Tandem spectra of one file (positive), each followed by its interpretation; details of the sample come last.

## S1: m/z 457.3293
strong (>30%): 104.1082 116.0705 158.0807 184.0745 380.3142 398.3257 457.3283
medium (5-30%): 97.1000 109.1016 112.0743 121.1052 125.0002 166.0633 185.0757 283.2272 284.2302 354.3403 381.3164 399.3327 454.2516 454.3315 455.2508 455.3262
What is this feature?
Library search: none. No confident formula. By mass alone: 116.0705 C5H10NO2+, 109.1016 C8H13+. Retention 6.2 min.

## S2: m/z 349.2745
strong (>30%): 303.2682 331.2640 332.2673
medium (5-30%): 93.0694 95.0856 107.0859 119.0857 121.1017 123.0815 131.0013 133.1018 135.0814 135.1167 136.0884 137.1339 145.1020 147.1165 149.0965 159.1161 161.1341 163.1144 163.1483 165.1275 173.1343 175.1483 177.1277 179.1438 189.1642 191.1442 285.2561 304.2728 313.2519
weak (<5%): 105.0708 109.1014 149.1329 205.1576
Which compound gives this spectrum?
Ion C22H37O3+, likely [M+H]+ of C22H36O3; structure open. (p = 0.82). Retention 6.6 min.
Peaks:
93.0694 C7H9+
95.0856 C7H11+
105.0708 C8H9+
107.0859 C8H11+
109.1014 C8H13+
119.0857 C9H11+
121.1017 C9H13+
123.0815 C8H11O+
133.1018 C10H13+
135.0814 C9H11O+
135.1167 C10H15+
137.1339 C10H17+
145.1020 C11H13+
147.1165 C11H15+
149.0965 C10H13O+
149.1329 C11H17+
163.1483 C12H19+
165.1275 C11H17O+
175.1483 C13H19+
177.1277 C12H17O+
179.1438 C12H19O+
189.1642 C14H21+
191.1442 C13H19O+
303.2682 C21H35O+ (loss of CH2O2)
331.2640 C22H35O2+ (loss of H2O)

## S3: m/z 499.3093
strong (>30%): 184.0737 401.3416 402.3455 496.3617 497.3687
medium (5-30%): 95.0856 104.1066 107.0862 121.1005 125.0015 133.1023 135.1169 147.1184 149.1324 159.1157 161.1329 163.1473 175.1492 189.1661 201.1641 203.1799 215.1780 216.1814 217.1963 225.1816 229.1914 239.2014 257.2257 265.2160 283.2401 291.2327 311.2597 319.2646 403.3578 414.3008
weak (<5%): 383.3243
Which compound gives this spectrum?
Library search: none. No confident formula. By mass alone: 161.1329 C12H17+, 149.1324 C11H17+, 135.1169 C10H15+, 133.1023 C10H13+, 107.0862 C8H11+, 104.1066 C5H14NO+, 95.0856 C7H11+. Retention 6.3 min.

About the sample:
Organism: Kyphosus
Instrument: maXis
Preparation in this study: Digesta homogenized in 50% MeOH/H2O (1:20 w/v), extracted at 4 C, dried, reconstituted with sulfadimethoxine internal standard. Kinetex polar C18 column, water/acetonitrile with 0.1% formic acid, Bruker maXis HD qToF, ESI positive, DDA.
Study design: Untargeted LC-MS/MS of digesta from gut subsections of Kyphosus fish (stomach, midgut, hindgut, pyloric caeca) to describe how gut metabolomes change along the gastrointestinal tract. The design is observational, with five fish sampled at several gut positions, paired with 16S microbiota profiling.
Sample metadata: gut section: midgut 4; method: polar C18, ESI positive, DDA, maXis HD; material: gut digesta; extract: 50% MeOH/H2O
Project: Fishgut Samples from Kona June 2019
Keywords: fish, gut, GI tract, pyloric caecum, stomach
